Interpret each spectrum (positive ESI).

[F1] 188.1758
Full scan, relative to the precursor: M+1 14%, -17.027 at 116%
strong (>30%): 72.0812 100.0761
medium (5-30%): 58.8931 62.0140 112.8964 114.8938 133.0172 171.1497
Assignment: C9H22N3O+; most likely C9H21N3O as [M+H]+. No structure assigned. This scan alone may not settle the call. tR 10.8 min. Collision energy 35.
Ranked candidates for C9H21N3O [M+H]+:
  N1-Acetylspermidine, CC(=O)NCCCNCCCCN (21%)
  5-amino-N-(4-aminobutyl)pentanamide, NCCCCNC(=O)CCCCN (6%)
  something else (73%)
Peak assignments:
  m/z 72.0812 C4H10N+
  m/z 100.0761 C5H10NO+ loss of C4H12N2
  m/z 171.1497 C9H19N2O+ loss of NH3

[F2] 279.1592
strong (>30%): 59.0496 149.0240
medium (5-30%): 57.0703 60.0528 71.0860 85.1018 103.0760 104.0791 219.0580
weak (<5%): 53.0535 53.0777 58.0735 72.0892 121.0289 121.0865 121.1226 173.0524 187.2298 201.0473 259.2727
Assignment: C16H23O4+; most likely C16H22O4 as [M+H]+. No structure assigned. The spectrum may be mixed. tR 10.8 min. Collision energy 35.
Ranked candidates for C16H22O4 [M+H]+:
  Dibutyl phthalate, CCCCOC(=O)c1ccccc1C(=O)OCCCC (30%)
  Diisobutyl phthalate, CC(C)COC(=O)c1ccccc1C(=O)OCC(C)C (8%)
  Octyl hydrogen phthalate, CCCCCCCCOC(=O)c1ccccc1C(=O)O (8%)
  something else (54%)
Peak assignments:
  m/z 57.0703 C4H9+
  m/z 59.0496 C3H7O+
  m/z 71.0860 C5H11+
  m/z 85.1018 C6H13+
  m/z 103.0760 C5H11O2+
  m/z 121.0289 C7H5O2+
  m/z 149.0240 C8H5O3+

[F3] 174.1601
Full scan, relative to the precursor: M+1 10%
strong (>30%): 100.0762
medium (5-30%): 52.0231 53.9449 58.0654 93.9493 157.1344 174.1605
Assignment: Tentatively N-[3-(3-aminopropylamino)propyl]acetamide, CC(=O)NCCCNCCCN (C8H19N3O, [M+H]+). tR 10.8 min. Collision energy 35.
Ranked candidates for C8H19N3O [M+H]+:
  N-[3-(3-aminopropylamino)propyl]acetamide, CC(=O)NCCCNCCCN (50%)
  something else (50%)
Peak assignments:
  m/z 58.0654 C3H8N+
  m/z 100.0762 C5H10NO+ loss of C3H10N2
  m/z 157.1344 C8H17N2O+ loss of NH3
  m/z 174.1605 precursor

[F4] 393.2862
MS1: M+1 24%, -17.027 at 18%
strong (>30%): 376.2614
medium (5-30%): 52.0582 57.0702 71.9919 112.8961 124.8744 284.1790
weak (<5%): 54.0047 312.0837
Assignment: Tentatively CC(C)(C)C(=O)Nc1cc(NC(=O)C(C)(C)C)cc(NC(=O)C(C)(C)C)c1 or a related isomer (C21H33N3O3, [M+NH4]+). Class: Benzene and substituted derivatives. tR 10.9 min. Collision energy 35.
Ranked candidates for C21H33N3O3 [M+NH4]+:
  CC(C)(C)C(=O)Nc1cc(NC(=O)C(C)(C)C)cc(NC(=O)C(C)(C)C)c1 (42%)
  something else (58%)
Peak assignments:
  m/z 57.0702 C4H9+
  m/z 376.2614 C21H34N3O3+ loss of NH3

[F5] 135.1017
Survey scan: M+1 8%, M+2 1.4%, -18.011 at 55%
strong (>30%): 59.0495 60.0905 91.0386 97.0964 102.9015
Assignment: C6H15O3+; most likely C6H14O3 as [M+H]+. No structure assigned. Much of the strong signal is not assigned to this ion. tR 10.8 min. Collision energy 35.

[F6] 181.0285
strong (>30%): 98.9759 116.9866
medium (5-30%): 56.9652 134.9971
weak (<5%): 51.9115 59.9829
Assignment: Reads as inorganic or metal-containing ion. tR 10.8 min. Collision energy 35.

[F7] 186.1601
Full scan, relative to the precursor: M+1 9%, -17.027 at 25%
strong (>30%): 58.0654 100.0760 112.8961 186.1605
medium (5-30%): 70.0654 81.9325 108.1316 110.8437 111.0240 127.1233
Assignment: Best ion formula, uncertain: C9H20N3O+. tR 10.8 min. Collision energy 35.
Ranked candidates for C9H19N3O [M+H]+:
  CN1CCN(C)C2C1OCCN2C (13%)
  something else (87%)
Peak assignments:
  m/z 58.0654 C3H8N+
  m/z 70.0654 C4H8N+
  m/z 100.0760 C5H10NO+ loss of C4H10N2
  m/z 127.1233 C7H15N2+ loss of C2H5NO
  m/z 186.1605 precursor

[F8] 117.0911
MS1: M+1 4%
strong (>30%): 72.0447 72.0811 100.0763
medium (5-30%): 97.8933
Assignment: C6H13O2+; most likely C6H12O2 as [M+H]+. No structure assigned. Much of the strong signal is not assigned to this ion. tR 10.9 min. Collision energy 35.

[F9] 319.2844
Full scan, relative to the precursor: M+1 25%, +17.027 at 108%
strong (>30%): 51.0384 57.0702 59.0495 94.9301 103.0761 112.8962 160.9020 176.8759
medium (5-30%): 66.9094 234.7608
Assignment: Best ion formula, uncertain: C18H39O4+. This ion alone may not settle the call. Much of the strong signal is not assigned to this ion. tR 10.8 min. Collision energy 35.

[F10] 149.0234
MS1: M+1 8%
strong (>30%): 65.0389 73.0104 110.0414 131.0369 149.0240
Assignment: The ion is C8H5O3+. Possibly formed in the source. tR 10.9 min. Collision energy 35.

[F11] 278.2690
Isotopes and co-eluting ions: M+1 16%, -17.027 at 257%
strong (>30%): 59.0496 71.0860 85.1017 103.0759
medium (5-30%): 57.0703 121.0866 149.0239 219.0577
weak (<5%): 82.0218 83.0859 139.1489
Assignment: Tentatively 1-[2-(2-methoxyethoxy)ethoxy]decane, CCCCCCCCCCOCCOCCOC or a related isomer (C15H32O3, [M+NH4]+). Class: Organooxygen compounds. tR 10.9 min. Collision energy 35.
Ranked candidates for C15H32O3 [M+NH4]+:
  1-[2-(2-methoxyethoxy)ethoxy]decane, CCCCCCCCCCOCCOCCOC (52%)
  2-(1-decoxypropan-2-yloxy)ethanol, CCCCCCCCCCOCC(C)OCCO (4%)
  something else (44%)
Peak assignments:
  m/z 57.0703 C4H9+
  m/z 59.0496 C3H7O+
  m/z 71.0860 C5H11+
  m/z 85.1017 C6H13+
  m/z 103.0759 C5H11O2+
  m/z 121.0866 C5H13O3+

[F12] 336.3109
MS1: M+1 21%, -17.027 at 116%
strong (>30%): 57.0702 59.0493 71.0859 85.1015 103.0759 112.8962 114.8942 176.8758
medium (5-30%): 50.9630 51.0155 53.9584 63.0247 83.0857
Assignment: Best ion formula, uncertain: C18H42NO4+. tR 10.9 min. Collision energy 35.
Ranked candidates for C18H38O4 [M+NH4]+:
  1-[2-[2-(2-methoxyethoxy)ethoxy]ethoxy]undecane, CCCCCCCCCCCOCCOCCOCCOC (53%)
  something else (47%)
Peak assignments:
  m/z 57.0702 C4H9+
  m/z 59.0493 C3H7O+
  m/z 71.0859 C5H11+
  m/z 83.0857 C6H11+
  m/z 85.1015 C6H13+
  m/z 103.0759 C5H11O2+

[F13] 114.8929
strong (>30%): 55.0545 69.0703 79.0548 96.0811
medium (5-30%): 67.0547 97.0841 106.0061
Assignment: Formula: undetermined. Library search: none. The spectrum may be mixed. tR 10.9 min. Collision energy 35.

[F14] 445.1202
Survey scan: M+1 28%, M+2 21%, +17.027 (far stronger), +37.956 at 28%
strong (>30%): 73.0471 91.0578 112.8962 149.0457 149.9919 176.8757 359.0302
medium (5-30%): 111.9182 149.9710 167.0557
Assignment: Reads as siloxane background ion. tR 10.8 min. Collision energy 35.

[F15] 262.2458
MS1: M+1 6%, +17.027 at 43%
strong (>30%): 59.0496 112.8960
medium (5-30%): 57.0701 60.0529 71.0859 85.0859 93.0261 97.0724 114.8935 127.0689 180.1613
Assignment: The ion is C15H33O3+. The selected precursor is its M+1 isotope peak. tR 10.8 min. Collision energy 35.

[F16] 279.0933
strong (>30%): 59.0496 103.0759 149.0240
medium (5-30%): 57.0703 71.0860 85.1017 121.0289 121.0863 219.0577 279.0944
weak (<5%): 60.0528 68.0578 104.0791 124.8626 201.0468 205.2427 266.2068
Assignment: Best ion formula, uncertain: C18H16OP+. Much of the strong signal is not assigned to this ion. The spectrum may be mixed. tR 10.8 min. Collision energy 35.

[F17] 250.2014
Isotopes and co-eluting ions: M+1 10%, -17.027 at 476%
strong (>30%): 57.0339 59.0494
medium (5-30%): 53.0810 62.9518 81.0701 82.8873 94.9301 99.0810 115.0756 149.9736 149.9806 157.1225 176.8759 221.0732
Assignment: Best ion formula, uncertain: C12H28NO4+. tR 10.9 min. Collision energy 35.
Ranked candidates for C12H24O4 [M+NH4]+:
  C=CCOCC(C)OCC(C)OCC(C)O (31%)
  2-[2-(2-prop-2-enoxypropoxy)propoxy]propan-1-ol, C=CCOC(C)COC(C)COC(C)CO (5%)
  something else (64%)
Peak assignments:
  m/z 57.0339 C3H5O+
  m/z 59.0494 C3H7O+
  m/z 81.0701 C6H9+
  m/z 99.0810 C6H11O+
  m/z 115.0756 C6H11O2+
  m/z 157.1225 C9H17O2+ loss of C3H11NO2

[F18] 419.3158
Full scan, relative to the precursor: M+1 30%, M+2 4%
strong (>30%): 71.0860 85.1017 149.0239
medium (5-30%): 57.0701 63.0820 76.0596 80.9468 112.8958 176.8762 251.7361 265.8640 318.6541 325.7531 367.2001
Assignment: Ranked ion formulas (unconfirmed): C26H43O4+ (score 0.73, explains 50%). Under C26H43O4+: main product ions: 149.0239 C8H5O3+, 85.1017 C6H13+, 71.0860 C5H11+, 57.0701 C4H9+. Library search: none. tR 10.9 min. Collision energy 35.

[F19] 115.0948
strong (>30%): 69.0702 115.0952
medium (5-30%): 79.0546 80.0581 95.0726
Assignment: Tentatively Caprolactam, OC1=NCCCCC1 (C6H11NO, [M+H]+). The selected precursor is its M+1 isotope peak. The spectrum may be mixed. tR 10.8 min. Collision energy 35.

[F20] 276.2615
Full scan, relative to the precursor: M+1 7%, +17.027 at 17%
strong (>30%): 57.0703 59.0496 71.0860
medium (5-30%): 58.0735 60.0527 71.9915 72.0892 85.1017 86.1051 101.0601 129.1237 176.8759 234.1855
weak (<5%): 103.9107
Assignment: C16H35O3+; most likely C16H34O3 as [M+H]+. No structure assigned. The selected precursor is its M+1 isotope peak. tR 10.8 min. Collision energy 35.

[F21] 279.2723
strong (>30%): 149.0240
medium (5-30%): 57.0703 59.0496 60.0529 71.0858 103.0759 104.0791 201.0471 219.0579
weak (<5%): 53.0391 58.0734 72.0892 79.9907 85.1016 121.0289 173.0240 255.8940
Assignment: The ion is C15H36NO3+. The selected precursor is its M+1 isotope peak. The spectrum may be mixed. tR 10.9 min. Collision energy 35.

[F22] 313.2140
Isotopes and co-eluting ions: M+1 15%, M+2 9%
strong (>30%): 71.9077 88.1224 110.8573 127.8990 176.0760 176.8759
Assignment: The ion is C16H34KO3+. This ion alone may not settle the call. Much of the strong signal is not assigned to this ion. tR 10.8 min. Collision energy 35.

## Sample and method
Species: Vibrio cholerae
Mass spectrometer: Thermo Fusion Orbitrap
Method: hilic pos
Material: bacterial cells
Strain: N16961 background
Sample: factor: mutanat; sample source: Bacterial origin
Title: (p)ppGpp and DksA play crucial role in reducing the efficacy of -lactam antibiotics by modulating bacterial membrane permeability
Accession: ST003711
